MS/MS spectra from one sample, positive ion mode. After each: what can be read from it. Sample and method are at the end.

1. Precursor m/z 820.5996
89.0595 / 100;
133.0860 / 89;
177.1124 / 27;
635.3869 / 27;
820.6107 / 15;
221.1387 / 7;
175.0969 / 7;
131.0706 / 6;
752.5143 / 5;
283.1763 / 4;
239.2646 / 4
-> Fragments with one fitting formula: 133.0860 C6H13O3+, 131.0706 C6H11O3+, 89.0595 C4H9O2+. Often a marker: 133.0860 (polyethylene glycol unit), 89.0595 (polyethylene glycol unit); isomers are possible. Elutes at 752 s.

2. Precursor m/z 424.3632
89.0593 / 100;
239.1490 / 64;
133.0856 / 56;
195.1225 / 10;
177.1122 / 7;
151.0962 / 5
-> [M+NH4]+ of C22H46O6; probably Laureth-5, CCCCCCCCCCCCOCCOCCOCCOCCOCCO or a near isomer. Likely class: Organooxygen compounds. (p = 0.78). Elutes at 748 s.
Candidates for C22H46O6 [M+NH4]+, with the chance of each: Laureth-5, CCCCCCCCCCCCOCCOCCOCCOCCOCCO, p=0.49 | CCCCCCCCCCC(C)OCCOCCOCCOCCOCCO, p=0.17 | CCCCCCCCCC(CC)OCCOCCOCCOCCOCCO, p=0.09 | CCCCCCCC(CCCC)OCCOCCOCCOCCOCCO, p=0.04 | none of these, p=0.21
Peaks: 151.0962 C6H15O4+ | 195.1225 C8H19O5+ | 239.1490 C10H23O6+

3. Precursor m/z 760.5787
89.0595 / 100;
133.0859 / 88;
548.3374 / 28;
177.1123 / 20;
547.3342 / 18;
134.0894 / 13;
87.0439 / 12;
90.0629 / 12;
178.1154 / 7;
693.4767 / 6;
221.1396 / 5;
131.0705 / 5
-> C38H82NO13+; most likely C38H78O13 as [M+NH4]+. No structure assigned. (p = 0.87). Elutes at 753 s.
Candidates for C38H78O13 [M+NH4]+, with the chance of each: CCCCCCCCCCCCCCOCCOCCOCCOCCOCCOCCOCCOCCOCCOCCOCCOCCO, p=0.52 | none of these, p=0.48
Peaks: 87.0439 C4H7O2+ | 89.0595 C4H9O2+ | 131.0705 C6H11O3+ | 133.0859 C6H13O3+ | 177.1123 C8H17O4+

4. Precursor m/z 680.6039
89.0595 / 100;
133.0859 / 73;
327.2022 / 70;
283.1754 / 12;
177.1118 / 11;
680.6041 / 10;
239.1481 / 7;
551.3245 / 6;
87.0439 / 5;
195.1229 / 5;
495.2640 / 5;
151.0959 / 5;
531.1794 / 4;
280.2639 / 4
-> C38H82NO8+; most likely C38H78O8 as [M+NH4]+. No structure assigned. (p = 0.79). Elutes at 740 s.
Candidates for C38H78O8 [M+NH4]+, with the chance of each: CCCCCCCCCCCCCCCCCCCCCCCCOCCOCCOCCOCCOCCOCCOCCO (in silico), p=0.17 | none of these, p=0.83
Peaks: 87.0439 C4H7O2+ | 151.0959 C6H15O4+ | 195.1229 C8H19O5+ | 239.1481 C10H23O6+ | 280.2639 C18H34NO+ | 283.1754 C12H27O7+ | 680.6041 C38H82NO8+ (precursor)

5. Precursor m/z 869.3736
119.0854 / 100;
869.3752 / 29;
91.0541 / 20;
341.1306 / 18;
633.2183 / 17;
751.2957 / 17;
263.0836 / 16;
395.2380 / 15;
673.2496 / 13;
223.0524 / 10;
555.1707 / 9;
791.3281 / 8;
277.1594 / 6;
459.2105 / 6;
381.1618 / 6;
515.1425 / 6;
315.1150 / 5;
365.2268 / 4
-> C53H59O7P2+; most likely C53H58O7P2 as [M+H]+. No structure assigned. (p = 0.79). Elutes at 738 s.
Candidates for C53H58O7P2 [M+H]+, with the chance of each: CC(C)(c1ccccc1)c1ccc(OP2OCC3(CO2)COP(=O)(Oc2ccc(C(C)(C)c4ccccc4)cc2C(C)(C)c2ccccc2)OC3)c(C(C)(C)c2ccccc2)c1 (in silico), p=0.15 | none of these, p=0.85
Peaks: 91.0541 C7H7+ | 119.0854 C9H11+ | 223.0524 C11H12O3P+ | 263.0836 C14H16O3P+ | 315.1150 C18H20O3P+ | 341.1306 C20H22O3P+ | 365.2268 C28H29+ | 459.2105 C36H27+ | 633.2183 C42H34O4P+ | 673.2496 C45H38O4P+ | 869.3752 C53H59O7P2+ (precursor)

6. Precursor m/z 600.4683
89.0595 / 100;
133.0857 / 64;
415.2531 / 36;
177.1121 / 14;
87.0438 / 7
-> [M+NH4]+ of C30H62O10; probably Polidocanol, CCCCCCCCCCCCOCCOCCOCCOCCOCCOCCOCCOCCOCCO or a near isomer. (p = 0.86). Elutes at 742 s.
Candidates for C30H62O10 [M+NH4]+, with the chance of each: Polidocanol, CCCCCCCCCCCCOCCOCCOCCOCCOCCOCCOCCOCCOCCO, p=0.86 | none of these, p=0.14
Peaks: 87.0438 C4H7O2+ | 89.0595 C4H9O2+ | 133.0857 C6H13O3+ | 177.1121 C8H17O4+ | 415.2531 C18H39O10+

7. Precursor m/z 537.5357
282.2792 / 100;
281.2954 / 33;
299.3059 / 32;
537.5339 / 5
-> [M+H]+ of C34H68N2O2; probably N-[2-(hexadecanoylamino)ethyl]hexadecanamide, CCCCCCCCCCCCCCCC(=O)NCCNC(=O)CCCCCCCCCCCCCCC or a near isomer. Likely class: Fatty Acyls. (p = 0.73). Elutes at 738 s.
Candidates for C34H68N2O2 [M+H]+, with the chance of each: N-[2-(hexadecanoylamino)ethyl]hexadecanamide, CCCCCCCCCCCCCCCC(=O)NCCNC(=O)CCCCCCCCCCCCCCC, p=0.73 | 2-hexyl-N-[2-(2-hexyldecanoylamino)ethyl]decanamide, CCCCCCCCC(CCCCCC)C(=O)NCCNC(=O)C(CCCCCC)CCCCCCCC, p=0.04 | none of these, p=0.23
Peaks: 281.2954 C18H37N2+ | 282.2792 C18H36NO+ | 299.3059 C18H39N2O+ | 537.5339 C34H69N2O2+ (precursor)

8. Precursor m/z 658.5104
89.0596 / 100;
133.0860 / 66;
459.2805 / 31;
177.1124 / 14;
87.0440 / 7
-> C33H72NO11+; most likely C33H68O11 as [M+NH4]+. No structure assigned. Likely class: Organooxygen compounds. (p = 0.78). Elutes at 741 s.
Candidates for C33H68O11 [M+NH4]+, with the chance of each: C13-Alcohol-10-ethoxylate, CCCCCCCCCCCCCOCCOCCOCCOCCOCCOCCOCCOCCOCCOCCO, p=0.23 | CCCCCCCCCCCC(C)OCCOCCOCCOCCOCCOCCOCCOCCOCCOCCO, p=0.20 | CC(C)CCCCCCCCCCOCCOCCOCCOCCOCCOCCOCCOCCOCCOCCO, p=0.05 | none of these, p=0.52
Peaks: 87.0440 C4H7O2+ | 89.0596 C4H9O2+ | 133.0860 C6H13O3+ | 177.1124 C8H17O4+ | 459.2805 C20H43O11+

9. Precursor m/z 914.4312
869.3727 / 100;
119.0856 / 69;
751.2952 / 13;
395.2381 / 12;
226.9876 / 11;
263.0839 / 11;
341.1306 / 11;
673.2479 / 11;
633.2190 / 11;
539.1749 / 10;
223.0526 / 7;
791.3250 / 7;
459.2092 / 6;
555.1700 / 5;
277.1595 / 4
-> Neutral losses: C2H7N to 869.3727. Fragments with one fitting formula: 119.0856 C9H11+. Elutes at 738 s.

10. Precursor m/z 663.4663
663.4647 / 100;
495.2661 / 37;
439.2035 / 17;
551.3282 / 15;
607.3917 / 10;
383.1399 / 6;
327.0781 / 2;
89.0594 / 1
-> Best ion formula, uncertain: C33H68NaO11+. This ion alone may not settle the call. Elutes at 744 s.

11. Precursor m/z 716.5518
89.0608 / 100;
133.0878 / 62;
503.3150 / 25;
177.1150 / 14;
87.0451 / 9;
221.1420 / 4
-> Best ion formula, uncertain: C36H78NO12+. This scan alone may not settle the call. Elutes at 743 s.

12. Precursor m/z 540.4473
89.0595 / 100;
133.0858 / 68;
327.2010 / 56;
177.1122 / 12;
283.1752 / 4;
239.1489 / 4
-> Tentatively CCCCCCCCCCCCCCOCCOCCOCCOCCOCCOCCOCCO or a related isomer (C28H58O8, [M+NH4]+). Likely class: Organooxygen compounds. (p = 0.61). Elutes at 741 s.
Candidates for C28H58O8 [M+NH4]+, with the chance of each: CCCCCCCCCCCCCCOCCOCCOCCOCCOCCOCCOCCO, p=0.61 | none of these, p=0.39
Peaks: 239.1489 C10H23O6+ | 283.1752 C12H27O7+ | 327.2010 C14H31O8+

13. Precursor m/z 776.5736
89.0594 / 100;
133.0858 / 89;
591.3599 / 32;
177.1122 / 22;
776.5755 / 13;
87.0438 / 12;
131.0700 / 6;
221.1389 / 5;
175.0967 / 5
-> Best ion formula, uncertain: C38H82NO14+. Likely class: Organooxygen compounds. (p = 0.50). Elutes at 746 s.
Candidates for C38H78O14 [M+NH4]+, with the chance of each: CCCCCCCCCCCCOCCOCCOCCOCCOCCOCCOCCOCCOCCOCCOCCOCCOCCO, p=0.42 | none of these, p=0.58
Peaks: 87.0438 C4H7O2+ | 89.0594 C4H9O2+ | 131.0700 C6H11O3+ | 133.0858 C6H13O3+ | 175.0967 C8H15O4+ | 177.1122 C8H17O4+ | 221.1389 C10H21O5+ | 776.5755 C38H82NO14+ (precursor)

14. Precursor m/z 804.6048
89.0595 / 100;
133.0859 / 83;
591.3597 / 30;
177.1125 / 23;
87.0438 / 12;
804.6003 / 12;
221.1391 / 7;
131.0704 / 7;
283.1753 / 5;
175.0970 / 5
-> Best ion formula, uncertain: C40H86NO14+. (p = 0.50). Elutes at 748 s.
Candidates for C40H82O14 [M+NH4]+, with the chance of each: CCCCCCCCCCCCCCOCCOCCOCCOCCOCCOCCOCCOCCOCCOCCOCCOCCOCCO, p=0.42 | none of these, p=0.58
Peaks: 87.0438 C4H7O2+ | 89.0595 C4H9O2+ | 131.0704 C6H11O3+ | 133.0859 C6H13O3+ | 175.0970 C8H15O4+ | 177.1125 C8H17O4+ | 283.1753 C12H27O7+ | 591.3597 C26H55O14+ | 804.6003 C40H86NO14+ (precursor)

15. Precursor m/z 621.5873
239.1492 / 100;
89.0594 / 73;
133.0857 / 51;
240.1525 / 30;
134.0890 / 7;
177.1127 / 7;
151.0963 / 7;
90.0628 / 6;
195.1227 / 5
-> Fragments with one fitting formula: 151.0963 C6H15O4+, 133.0857 C6H13O3+, 89.0594 C4H9O2+. Often a marker: 133.0857 (polyethylene glycol unit), 89.0594 (polyethylene glycol unit); isomers are possible. Elutes at 740 s.

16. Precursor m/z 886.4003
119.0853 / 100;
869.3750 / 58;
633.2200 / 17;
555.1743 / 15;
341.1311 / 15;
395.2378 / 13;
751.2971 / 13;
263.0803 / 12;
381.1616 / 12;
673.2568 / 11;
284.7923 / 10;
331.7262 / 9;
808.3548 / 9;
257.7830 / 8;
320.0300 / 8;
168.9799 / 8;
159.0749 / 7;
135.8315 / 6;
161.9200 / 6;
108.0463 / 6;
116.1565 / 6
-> C53H62NO7P2+; most likely C53H58O7P2 as [M+NH4]+. No structure assigned. Likely class: Benzene and substituted derivatives. (p = 0.76). Elutes at 738 s.
Candidates for C53H58O7P2 [M+NH4]+, with the chance of each: CC(C)(c1ccccc1)c1ccc(OP2OCC3(CO2)COP(=O)(Oc2ccc(C(C)(C)c4ccccc4)cc2C(C)(C)c2ccccc2)OC3)c(C(C)(C)c2ccccc2)c1 (in silico), p=0.12 | CC(C)(c1ccccc1)c1ccc(OP2(=O)OCC3(CO2)COP(=O)(c2ccc(C(C)(C)c4ccccc4)cc2C(C)(C)c2ccccc2)OC3)c(C(C)(C)c2ccccc2)c1 (in silico), p=0.05 | none of these, p=0.83
Peaks: 119.0853 C9H11+ | 263.0803 C7H21O6P2+ | 341.1311 C27H17+ | 381.1616 C23H26O3P+ | 633.2200 C42H34O4P+ | 751.2971 C47H47NO4P2+•

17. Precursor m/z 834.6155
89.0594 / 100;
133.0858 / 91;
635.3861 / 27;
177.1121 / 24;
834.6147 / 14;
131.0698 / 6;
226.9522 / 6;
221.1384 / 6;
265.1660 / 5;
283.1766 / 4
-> Best ion formula, uncertain: C41H88NO15+. This scan alone may not settle the call. (p = 0.70). Elutes at 754 s.
Candidates for C41H84O15 [M+NH4]+, with the chance of each: CCCCCCCCCCCCCOCCOCCOCCOCCOCCOCCOCCOCCOCCOCCOCCOCCOCCOCCO, p=0.29 | none of these, p=0.71
Peaks: 89.0594 C4H9O2+ | 131.0698 C6H11O3+ | 133.0858 C6H13O3+ | 177.1121 C8H17O4+ | 221.1384 C10H21O5+ | 635.3861 C28H59O15+ | 834.6147 C41H88NO15+ (precursor)

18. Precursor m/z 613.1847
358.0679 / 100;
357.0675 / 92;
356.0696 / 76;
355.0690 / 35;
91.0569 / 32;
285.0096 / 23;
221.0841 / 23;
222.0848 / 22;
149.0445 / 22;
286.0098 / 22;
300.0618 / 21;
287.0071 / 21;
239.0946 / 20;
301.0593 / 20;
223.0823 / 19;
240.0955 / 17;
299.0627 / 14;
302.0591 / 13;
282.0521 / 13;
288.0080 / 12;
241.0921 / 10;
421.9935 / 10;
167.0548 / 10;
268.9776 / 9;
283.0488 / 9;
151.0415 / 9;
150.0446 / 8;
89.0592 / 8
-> Fragments with one fitting formula: 149.0445 C5H9O5+, 89.0592 C4H9O2+. Elutes at 755 s.

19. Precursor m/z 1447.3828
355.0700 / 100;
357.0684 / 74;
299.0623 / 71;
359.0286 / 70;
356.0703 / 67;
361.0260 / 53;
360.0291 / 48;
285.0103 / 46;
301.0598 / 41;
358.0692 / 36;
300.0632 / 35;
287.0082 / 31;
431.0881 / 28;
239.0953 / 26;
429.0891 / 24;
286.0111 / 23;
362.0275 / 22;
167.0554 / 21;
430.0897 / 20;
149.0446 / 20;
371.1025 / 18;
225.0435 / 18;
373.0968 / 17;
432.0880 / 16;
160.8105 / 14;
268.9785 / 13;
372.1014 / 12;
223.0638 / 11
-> Likely siloxane background ion. (p = 0.95). Elutes at 752 s.

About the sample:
Organism or sample type: Amycolatopsis japonicum
Mass spectrometer: Orbitrap ID-X
Preparation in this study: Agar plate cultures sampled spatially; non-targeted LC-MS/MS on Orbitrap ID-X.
Setting: agar plate
Genotype: EDDS gene deletion mutant
Dataset: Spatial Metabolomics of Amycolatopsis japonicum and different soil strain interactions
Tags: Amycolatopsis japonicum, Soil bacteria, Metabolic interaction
